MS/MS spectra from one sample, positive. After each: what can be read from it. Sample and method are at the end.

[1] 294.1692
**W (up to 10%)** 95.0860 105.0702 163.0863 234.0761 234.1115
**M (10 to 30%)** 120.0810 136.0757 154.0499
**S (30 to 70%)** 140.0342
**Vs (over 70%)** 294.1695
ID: Best ion formula, uncertain: C16H24NO4+. A better scan would help confirm this. Elutes at 560 s.
Peaks: 294.1695 C16H24NO4+ (precursor); 154.0499 C7H8NO3+ loss of C9H16O; 140.0342 C6H6NO3+ loss of C10H18O; 136.0757 C8H10NO+ loss of C8H14O3; 120.0810 C8H10N+ loss of C8H14O4; 105.0702 C8H9+ loss of C8H15NO4; 95.0860 C7H11+ loss of C9H13NO4

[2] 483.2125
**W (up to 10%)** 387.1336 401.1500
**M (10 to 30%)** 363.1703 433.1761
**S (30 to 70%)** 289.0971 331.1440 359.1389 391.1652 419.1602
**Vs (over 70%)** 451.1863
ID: Losses from the precursor: CH4O to 451.1863. Ranked ion formulas (unconfirmed): C26H31N2O7+ (score 0.82, explains 83%). Top candidate: [M+H]+ of C26H30N2O7. Assuming C26H31N2O7+: assigned ions: 451.1863 C25H27N2O6+, 433.1761 C25H25N2O5+, 419.1602 C24H23N2O5+, 401.1500 C24H21N2O4+, 391.1652 C23H23N2O4+, 387.1336 C23H19N2O4+, 363.1703 C22H23N2O3+, 331.1440 C21H19N2O2+, 289.0971 C18H13N2O2+. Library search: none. Elutes at 569 s.

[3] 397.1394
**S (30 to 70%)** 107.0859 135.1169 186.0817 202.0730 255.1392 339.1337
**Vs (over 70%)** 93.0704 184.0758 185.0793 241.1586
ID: Small ions: 135.1169 C10H15+, 107.0859 C8H11+, 93.0704 C7H9+. No confident formula. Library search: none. Elutes at 585 s.

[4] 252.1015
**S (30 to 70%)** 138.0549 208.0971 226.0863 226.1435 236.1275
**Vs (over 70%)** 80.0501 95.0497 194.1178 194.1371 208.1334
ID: Small ions: 95.0497 C6H7O+, 80.0501 C5H6N+. No confident formula. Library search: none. Elutes at 590 s.

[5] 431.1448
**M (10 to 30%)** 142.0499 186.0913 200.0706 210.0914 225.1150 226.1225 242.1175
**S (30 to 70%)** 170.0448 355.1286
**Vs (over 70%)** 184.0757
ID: Ranked ion formulas (unconfirmed): C21H23N2O8+ (score 0.86, explains 97%). Top candidate: [M+H]+ of C21H22N2O8. Assuming C21H23N2O8+: peaks explained: 355.1286 C19H19N2O5+, 242.1175 C15H16NO2+, 226.1225 C15H16NO+, 210.0914 C14H12NO+, 200.0706 C12H10NO2+, 186.0913 C12H12NO+, 184.0757 C12H10NO+, 170.0448 C7H8NO4+, 142.0499 C6H8NO3+. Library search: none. Elutes at 568 s.

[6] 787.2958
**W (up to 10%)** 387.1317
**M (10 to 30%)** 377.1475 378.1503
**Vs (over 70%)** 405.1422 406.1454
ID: Best ion formula, uncertain: C42H44N4NaO10+. Another ion of the same compound would help confirm this. Elutes at 613 s.

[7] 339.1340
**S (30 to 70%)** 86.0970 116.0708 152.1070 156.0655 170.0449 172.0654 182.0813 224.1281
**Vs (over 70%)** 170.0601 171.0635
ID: Small ions: 156.0655 C7H10NO3+, 152.1070 C9H14NO+, 116.0708 C5H10NO2+, 86.0970 C5H12N+. Possible markers: 86.0970 (leucine or isoleucine immonium). No confident formula. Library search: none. Elutes at 573 s.

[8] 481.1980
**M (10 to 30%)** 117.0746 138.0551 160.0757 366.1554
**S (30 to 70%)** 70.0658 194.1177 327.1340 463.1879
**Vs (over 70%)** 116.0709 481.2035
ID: Losses from the precursor: H2O to 463.1879. Small ions: 160.0757 C10H10NO+, 138.0551 C7H8NO2+, 116.0709 C5H10NO2+. No confident formula. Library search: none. Elutes at 594 s.

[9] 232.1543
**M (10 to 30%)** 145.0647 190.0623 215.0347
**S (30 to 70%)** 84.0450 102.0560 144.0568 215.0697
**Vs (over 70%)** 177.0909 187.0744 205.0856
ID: Best ion formula, uncertain: C11H22NO4+. Some main peaks are unassigned, so the spectrum may be mixed. Elutes at 589 s.

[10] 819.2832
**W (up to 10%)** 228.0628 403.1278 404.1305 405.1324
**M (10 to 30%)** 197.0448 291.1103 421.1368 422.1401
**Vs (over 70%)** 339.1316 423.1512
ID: Best ion formula, uncertain: C42H44N4NaO12+. Another ion of the same compound would help confirm this. Elutes at 605 s.
Peaks: 404.1305 C15H22N3O10+; 403.1278 C21H20N2NaO5+

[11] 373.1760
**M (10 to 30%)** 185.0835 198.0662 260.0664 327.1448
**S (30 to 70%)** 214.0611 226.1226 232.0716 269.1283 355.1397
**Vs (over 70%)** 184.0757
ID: No confident formula. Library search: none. Elutes at 579 s.

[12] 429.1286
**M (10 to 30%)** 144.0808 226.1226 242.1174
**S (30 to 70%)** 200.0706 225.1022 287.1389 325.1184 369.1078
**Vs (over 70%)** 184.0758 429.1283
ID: Losses from the precursor: C2H4O2 to 369.1078. Ranked ion formulas (unconfirmed): C21H21N2O8+ (score 0.77, explains 87%). Top candidate: [M+H]+ of C21H20N2O8. Assuming C21H21N2O8+: fragments: 369.1078 C19H17N2O6+, 325.1184 C18H17N2O4+, 242.1174 C15H16NO2+, 226.1226 C15H16NO+, 225.1022 C14H13N2O+, 200.0706 C12H10NO2+, 184.0758 C12H10NO+, 144.0808 C10H10N+. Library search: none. Elutes at 591 s.

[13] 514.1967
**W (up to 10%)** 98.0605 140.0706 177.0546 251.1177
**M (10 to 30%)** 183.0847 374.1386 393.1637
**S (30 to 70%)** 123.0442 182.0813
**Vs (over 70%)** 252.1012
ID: Small ions: 140.0706 C7H10NO2+, 123.0442 C7H7O2+, 98.0605 C5H8NO+. No confident formula. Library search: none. Elutes at 567 s.

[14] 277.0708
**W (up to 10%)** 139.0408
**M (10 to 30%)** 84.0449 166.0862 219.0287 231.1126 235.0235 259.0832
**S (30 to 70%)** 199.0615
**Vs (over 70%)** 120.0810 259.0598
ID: Losses from the precursor: H2O to 259.0598, C3H6 to 235.0235. Small ions: 84.0449 C4H6NO+. Possible markers: 84.0449 (glutamate or glutamine fragment). No confident formula. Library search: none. Elutes at 557 s.

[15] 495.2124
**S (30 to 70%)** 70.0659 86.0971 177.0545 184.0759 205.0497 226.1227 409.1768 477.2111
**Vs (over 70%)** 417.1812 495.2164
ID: Small ions: 86.0971 C5H12N+. No confident formula. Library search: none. Elutes at 564 s.

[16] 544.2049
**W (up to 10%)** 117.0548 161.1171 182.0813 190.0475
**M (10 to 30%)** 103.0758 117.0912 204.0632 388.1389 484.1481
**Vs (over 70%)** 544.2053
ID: Small ions: 161.1171 C8H17O3+, 117.0912 C6H13O2+, 117.0548 C5H9O3+, 103.0758 C5H11O2+. No confident formula. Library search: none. Elutes at 607 s.

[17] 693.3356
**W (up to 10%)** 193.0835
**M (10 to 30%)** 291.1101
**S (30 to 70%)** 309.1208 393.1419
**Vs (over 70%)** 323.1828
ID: Ranked ion formulas (unconfirmed): C36H50N2NaO10+ (score 0.10, explains 100%). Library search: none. Elutes at 595 s.

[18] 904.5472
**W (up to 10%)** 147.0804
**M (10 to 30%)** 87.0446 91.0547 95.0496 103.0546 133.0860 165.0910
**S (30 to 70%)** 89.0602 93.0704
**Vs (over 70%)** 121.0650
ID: [M+NH4]+ of C42H78O19; best candidate, uncertain: OCCOCCOCCOCCOCCOCCOCCOCCOCCOCCOCCOCCOCCOCCOCCOCCOCCOCCOc1ccccc1. Elutes at 584 s.
Chance of each structure for C42H78O19 [M+NH4]+: 63% OCCOCCOCCOCCOCCOCCOCCOCCOCCOCCOCCOCCOCCOCCOCCOCCOCCOCCOc1ccccc1; 37% not listed
Peaks: 165.0910 C10H13O2+; 147.0804 C10H11O+; 133.0860 C6H13O3+; 121.0650 C8H9O+; 103.0546 C8H7+; 95.0496 C6H7O+; 93.0704 C7H9+; 91.0547 C7H7+; 89.0602 C4H9O2+; 87.0446 C4H7O2+

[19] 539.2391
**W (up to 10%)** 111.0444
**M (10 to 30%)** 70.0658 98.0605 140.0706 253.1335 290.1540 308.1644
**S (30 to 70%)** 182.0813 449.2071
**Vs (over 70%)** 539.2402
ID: Ranked ion formulas (unconfirmed): C29H35N2O8+ (score 0.61, explains 86%). Assuming C29H35N2O8+: peaks explained: 449.2071 C26H29N2O5+, 308.1644 C20H22NO2+, 290.1540 C20H20NO+, 253.1335 C16H17N2O+, 182.0813 C9H12NO3+, 140.0706 C7H10NO2+, 111.0444 C6H7O2+, 98.0605 C5H8NO+, 70.0658 C4H8N+. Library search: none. Elutes at 588 s.

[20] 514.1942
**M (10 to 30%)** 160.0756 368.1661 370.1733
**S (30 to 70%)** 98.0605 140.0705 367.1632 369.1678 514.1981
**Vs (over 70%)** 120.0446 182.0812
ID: Small ions: 160.0756 C10H10NO+, 140.0705 C7H10NO2+, 98.0605 C5H8NO+. No confident formula. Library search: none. Elutes at 609 s.

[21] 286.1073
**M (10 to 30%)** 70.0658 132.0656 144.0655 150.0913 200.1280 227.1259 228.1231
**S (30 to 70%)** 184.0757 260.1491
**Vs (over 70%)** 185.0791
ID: Small ions: 150.0913 C9H12NO+, 132.0656 C5H10NO3+. No confident formula. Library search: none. Elutes at 587 s.

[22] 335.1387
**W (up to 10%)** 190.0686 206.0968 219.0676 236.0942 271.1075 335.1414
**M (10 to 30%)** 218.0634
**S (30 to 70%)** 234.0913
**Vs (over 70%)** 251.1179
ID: C20H19N2O3+; most likely C20H18N2O3 as [M+H]+. No structure assigned. Elutes at 597 s.
Peaks: 335.1414 C20H19N2O3+ (precursor); 271.1075 C15H15N2O3+ loss of C5H4; 251.1179 C16H15N2O+ loss of C4H4O2; 234.0913 C16H12NO+ loss of C4H7NO2

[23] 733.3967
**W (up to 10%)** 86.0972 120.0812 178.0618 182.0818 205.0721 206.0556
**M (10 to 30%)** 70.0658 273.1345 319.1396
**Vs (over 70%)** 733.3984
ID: Small ions: 120.0812 C8H10N+. Possible markers: 120.0812 (phenylalanine immonium). No confident formula. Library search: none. Elutes at 584 s.

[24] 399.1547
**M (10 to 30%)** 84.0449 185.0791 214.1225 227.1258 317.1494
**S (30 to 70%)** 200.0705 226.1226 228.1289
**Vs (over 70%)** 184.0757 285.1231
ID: Small ions: 84.0449 C4H6NO+. Possible markers: 84.0449 (glutamate or glutamine fragment). No confident formula. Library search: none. Elutes at 604 s.

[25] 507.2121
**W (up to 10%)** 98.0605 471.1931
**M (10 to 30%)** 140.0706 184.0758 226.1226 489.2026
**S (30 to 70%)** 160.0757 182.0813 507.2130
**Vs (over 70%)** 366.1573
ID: Losses from the precursor: H2O to 489.2026. Ranked ion formulas (unconfirmed): C28H31N2O7+ (score 0.88, explains 92%). Top candidate: [M+H]+ of C28H30N2O7. Assuming C28H31N2O7+: peaks explained: 489.2026 C28H29N2O6+, 471.1931 C28H27N2O5+, 226.1226 C15H16NO+, 184.0758 C12H10NO+, 182.0813 C9H12NO3+, 160.0757 C10H10NO+, 140.0706 C7H10NO2+, 98.0605 C5H8NO+. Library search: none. Elutes at 597 s.

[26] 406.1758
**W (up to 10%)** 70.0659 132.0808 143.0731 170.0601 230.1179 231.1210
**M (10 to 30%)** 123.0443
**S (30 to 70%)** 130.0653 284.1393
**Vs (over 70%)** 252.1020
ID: Ranked ion formulas (unconfirmed): C23H24N3O4+ (score 0.74, explains 81%). Top candidate: [M+H]+ of C23H23N3O4. Assuming C23H24N3O4+: assigned ions: 284.1393 C16H18N3O2+, 252.1020 C16H14NO2+, 230.1179 C14H16NO2+, 170.0601 C11H8NO+, 132.0808 C9H10N+, 130.0653 C9H8N+, 123.0443 C7H7O2+, 70.0659 C4H8N+. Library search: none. Elutes at 562 s.

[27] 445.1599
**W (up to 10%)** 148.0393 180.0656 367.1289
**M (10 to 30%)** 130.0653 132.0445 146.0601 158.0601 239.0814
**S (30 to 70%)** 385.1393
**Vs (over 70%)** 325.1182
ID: Losses from the precursor: C2H4O2 to 385.1393. Small ions: 158.0601 C10H8NO+, 148.0393 C8H6NO2+, 146.0601 C9H8NO+, 130.0653 C9H8N+. Ranked ion formulas (unconfirmed): C22H25N2O8+ (score 0.16, explains 91%). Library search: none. Elutes at 565 s.

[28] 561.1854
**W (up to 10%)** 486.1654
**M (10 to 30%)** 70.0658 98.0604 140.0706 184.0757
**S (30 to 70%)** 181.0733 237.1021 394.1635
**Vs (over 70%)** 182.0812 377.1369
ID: Small ions: 140.0706 C7H10NO2+, 98.0604 C5H8NO+. No confident formula. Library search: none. Elutes at 612 s.

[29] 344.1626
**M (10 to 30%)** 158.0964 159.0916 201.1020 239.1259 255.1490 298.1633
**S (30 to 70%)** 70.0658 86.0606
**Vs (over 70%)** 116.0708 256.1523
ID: Small ions: 159.0916 C10H11N2+, 158.0964 C11H12N+, 116.0708 C5H10NO2+, 86.0606 C4H8NO+. Possible markers: 159.0916 (tryptophan immonium). No confident formula. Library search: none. Elutes at 577 s.

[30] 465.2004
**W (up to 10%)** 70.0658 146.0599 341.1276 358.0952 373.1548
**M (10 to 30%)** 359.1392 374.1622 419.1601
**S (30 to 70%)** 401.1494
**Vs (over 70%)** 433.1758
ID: Losses from the precursor: CH4O to 433.1758, C2H6O to 419.1601. No confident formula. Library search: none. Elutes at 595 s.

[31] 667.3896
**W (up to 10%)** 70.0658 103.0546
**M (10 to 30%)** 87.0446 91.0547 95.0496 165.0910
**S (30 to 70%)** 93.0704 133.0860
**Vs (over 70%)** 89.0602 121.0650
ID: Ranked ion formulas (unconfirmed): C32H59O14+ (score 0.82, explains 85%). Top candidate: [M+H]+ of C32H58O14. Assuming C32H59O14+: fragments: 165.0910 C10H13O2+, 133.0860 C6H13O3+, 121.0650 C8H9O+, 103.0546 C8H7+, 95.0496 C6H7O+, 93.0704 C7H9+, 91.0547 C7H7+, 89.0602 C4H9O2+, 87.0446 C4H7O2+. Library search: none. Elutes at 583 s.

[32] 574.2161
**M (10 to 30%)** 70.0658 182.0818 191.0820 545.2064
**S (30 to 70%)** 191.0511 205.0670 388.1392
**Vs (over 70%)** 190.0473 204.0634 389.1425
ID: Ranked ion formulas (unconfirmed): C29H33N3NaO8+ (score 0.17, explains 79%). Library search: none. Elutes at 601 s.

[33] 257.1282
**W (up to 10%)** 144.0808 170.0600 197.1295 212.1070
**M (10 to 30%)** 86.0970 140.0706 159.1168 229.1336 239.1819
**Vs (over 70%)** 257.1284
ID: The ion is C15H17N2O2+. Likely class: Carboxylic acids and derivatives. A better scan would help confirm this. Elutes at 559 s.
Peaks: 257.1284 C15H17N2O2+ (precursor); 229.1336 C14H17N2O+ loss of CO; 212.1070 C14H14NO+ loss of CH3NO; 170.0600 C11H8NO+ loss of C4H9NO; 159.1168 C12H15+ loss of C3H2N2O2; 144.0808 C10H10N+ loss of C5H7NO2; 140.0706 C7H10NO2+ loss of C8H7N; 86.0970 C5H12N+ loss of C10H5NO2

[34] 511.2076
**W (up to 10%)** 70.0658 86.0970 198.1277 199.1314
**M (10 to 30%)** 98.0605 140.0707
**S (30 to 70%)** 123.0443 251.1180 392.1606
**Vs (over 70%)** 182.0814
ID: Small ions: 140.0707 C7H10NO2+, 123.0443 C7H7O2+, 98.0605 C5H8NO+, 86.0970 C5H12N+. No confident formula. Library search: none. Elutes at 570 s.

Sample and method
Source given for the study: Streptomyces
Instrument: Q Exactive
Study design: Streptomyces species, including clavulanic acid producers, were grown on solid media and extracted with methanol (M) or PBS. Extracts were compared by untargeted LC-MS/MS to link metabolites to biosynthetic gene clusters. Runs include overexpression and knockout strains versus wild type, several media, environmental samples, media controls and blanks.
Sample: extract: methanol; genotype: wild type
Dataset: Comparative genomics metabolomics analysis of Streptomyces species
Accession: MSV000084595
